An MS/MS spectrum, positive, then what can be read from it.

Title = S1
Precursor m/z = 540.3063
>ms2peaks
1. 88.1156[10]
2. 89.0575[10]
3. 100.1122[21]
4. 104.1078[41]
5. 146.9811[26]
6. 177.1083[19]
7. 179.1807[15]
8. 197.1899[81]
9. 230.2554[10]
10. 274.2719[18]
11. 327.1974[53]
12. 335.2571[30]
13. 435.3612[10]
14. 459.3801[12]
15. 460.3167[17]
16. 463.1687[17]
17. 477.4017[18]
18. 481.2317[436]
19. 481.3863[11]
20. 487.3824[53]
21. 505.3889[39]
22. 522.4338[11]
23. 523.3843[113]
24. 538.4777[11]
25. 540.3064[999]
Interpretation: Likely formula C26H48NO7P ([M+Na]+, ion C26H48NNaO7P+). RT 65 s.
Peaks: 100.1122: C6H14N+ | 104.1078: C5H14NO+ | 146.9811: C2H5NaO4P+ | 197.1899: C13H25O+ | 274.2719: C16H36NO2+ | 327.1974: C17H30NO3P+• | 481.2317: C23H39NaO7P+ (C3H9N lost) | 540.3064: C26H48NNaO7P+ (precursor)

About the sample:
Organism or sample type: Homo sapiens
Preparation in this study: Serum lipid extraction.
This injection: clinical group: secondary progressive multiple sclerosis; method: LC-QTOF positive mode; material: serum
Dataset: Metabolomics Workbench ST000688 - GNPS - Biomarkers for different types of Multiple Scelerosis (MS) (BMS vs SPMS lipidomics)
